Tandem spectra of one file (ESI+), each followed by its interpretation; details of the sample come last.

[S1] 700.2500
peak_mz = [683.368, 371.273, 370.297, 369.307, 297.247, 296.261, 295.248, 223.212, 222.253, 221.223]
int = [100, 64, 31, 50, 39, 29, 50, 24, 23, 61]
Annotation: Likely siloxane background ion. A better scan would help confirm this. Elutes at 3851 s.

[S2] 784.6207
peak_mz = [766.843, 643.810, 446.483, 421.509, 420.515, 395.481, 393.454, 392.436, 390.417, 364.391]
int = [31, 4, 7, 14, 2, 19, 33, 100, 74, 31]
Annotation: Best ion formula, uncertain: C45H87NO7P+. A better scan would help confirm this. Much of the strong signal is not assigned to this ion. Elutes at 3838 s.

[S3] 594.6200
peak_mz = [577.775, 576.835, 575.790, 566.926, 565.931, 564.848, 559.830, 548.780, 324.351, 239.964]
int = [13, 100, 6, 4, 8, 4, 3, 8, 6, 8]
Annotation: Likely inorganic or metal-containing ion. A better scan would help confirm this. Elutes at 3852 s.

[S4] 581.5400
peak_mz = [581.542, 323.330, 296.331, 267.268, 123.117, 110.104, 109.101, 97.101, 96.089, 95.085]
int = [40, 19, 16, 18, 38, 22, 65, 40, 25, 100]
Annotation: Low-mass fragments fit 123.117 C9H15+, 109.101 C8H13+, 97.101 C7H13+, 95.085 C7H11+. Elutes at 3846 s.

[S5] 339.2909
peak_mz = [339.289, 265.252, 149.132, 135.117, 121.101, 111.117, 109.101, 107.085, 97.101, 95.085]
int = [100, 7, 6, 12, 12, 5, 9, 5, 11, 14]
ann = ["precursor", "C18H33O+ (C3H6O2 lost)", "C11H17+", "C10H15+", "C9H13+", "C8H15+", "C8H13+", "C8H11+", "C7H13+", "C7H11+"]
Annotation: Ion C21H39O3+, likely [M+H-H2O]+ of C21H40O4; structure open. Elutes at 3832 s.

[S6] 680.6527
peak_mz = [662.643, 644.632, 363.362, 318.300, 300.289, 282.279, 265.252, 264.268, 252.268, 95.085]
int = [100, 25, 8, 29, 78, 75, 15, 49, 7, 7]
ann = ["C43H84NO3+ (H2O lost)", "C43H82NO2+ (2 H2O lost)", "C25H47O+", "C18H40NO3+", "C18H38NO2+", "C18H36NO+", "C18H33O+", "C18H34N+", "C17H34N+", "C7H11+"]
Annotation: Tentatively the lipid Cer 43:1;O3 (C43H85NO4, [M+H]+). Elutes at 3854 s.

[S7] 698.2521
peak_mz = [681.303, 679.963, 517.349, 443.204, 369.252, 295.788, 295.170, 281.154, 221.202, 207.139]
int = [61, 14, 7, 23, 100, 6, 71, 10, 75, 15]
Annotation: Likely siloxane background ion. A better scan would help confirm this. Elutes at 3847 s.

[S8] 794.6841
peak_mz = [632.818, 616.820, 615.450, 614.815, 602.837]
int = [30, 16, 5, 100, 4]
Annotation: Composition C48H92NO7+; not identified further. A better scan would help confirm this. Much of the strong signal is not assigned to this ion. Elutes at 3841 s.

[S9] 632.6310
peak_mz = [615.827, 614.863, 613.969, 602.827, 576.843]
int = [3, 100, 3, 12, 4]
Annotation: Composition C42H82NO2+; not identified further. A better scan would help confirm this. Much of the strong signal is not assigned to this ion. Elutes at 3845 s.

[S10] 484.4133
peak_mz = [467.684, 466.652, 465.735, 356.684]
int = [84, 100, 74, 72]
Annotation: Best ion formula, uncertain: C32H54NO2+. A better scan would help confirm this. Elutes at 3841 s.

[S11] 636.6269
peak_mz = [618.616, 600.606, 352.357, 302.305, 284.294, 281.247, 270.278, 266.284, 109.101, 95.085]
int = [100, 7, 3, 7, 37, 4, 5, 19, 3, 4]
ann = ["C41H80NO2+ (H2O lost)", "C41H78NO+ (2 H2O lost)", "", "C18H40NO2+", "C18H38NO+", "", "C17H36NO+", "C18H36N+", "", ""]
Annotation: Tentatively the lipid Cer 41:1;O2 (C41H81NO3, [M+H]+). Elutes at 3844 s.

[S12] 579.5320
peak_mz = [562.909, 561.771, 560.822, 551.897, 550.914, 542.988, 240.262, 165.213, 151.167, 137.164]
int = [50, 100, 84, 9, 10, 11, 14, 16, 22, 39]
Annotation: Composition C37H71O4+; not identified further. A better scan would help confirm this. Elutes at 3831 s.

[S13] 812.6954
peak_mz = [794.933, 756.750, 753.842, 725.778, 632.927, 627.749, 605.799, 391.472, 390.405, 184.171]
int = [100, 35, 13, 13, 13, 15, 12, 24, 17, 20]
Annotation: Best ion formula, uncertain: C48H94NO8+. Much of the strong signal is not assigned to this ion. Elutes at 3839 s.

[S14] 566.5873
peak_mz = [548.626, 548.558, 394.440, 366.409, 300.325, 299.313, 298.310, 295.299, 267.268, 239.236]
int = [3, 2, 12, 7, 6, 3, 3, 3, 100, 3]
ann = ["", "", "C27H56N+", "C25H52N+", "C19H42NO+", "", "", "", "C18H35O+", ""]
Annotation: Ion C37H76NO2+, likely [M+H]+ of C37H75NO2; structure open. Elutes at 3852 s.

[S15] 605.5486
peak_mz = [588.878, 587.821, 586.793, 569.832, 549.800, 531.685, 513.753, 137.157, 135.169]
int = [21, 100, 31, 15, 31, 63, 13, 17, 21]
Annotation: Composition C39H73O4+; not identified further. A better scan would help confirm this. Elutes at 3842 s.

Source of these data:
Species: Homo sapiens
MS platform: LTQ Orbitrap Velos
Method: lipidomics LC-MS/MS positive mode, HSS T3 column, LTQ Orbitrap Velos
Treatment: icMERS-CoV infection
Time: 12 h
Material: primary human airway epithelial cells
Study: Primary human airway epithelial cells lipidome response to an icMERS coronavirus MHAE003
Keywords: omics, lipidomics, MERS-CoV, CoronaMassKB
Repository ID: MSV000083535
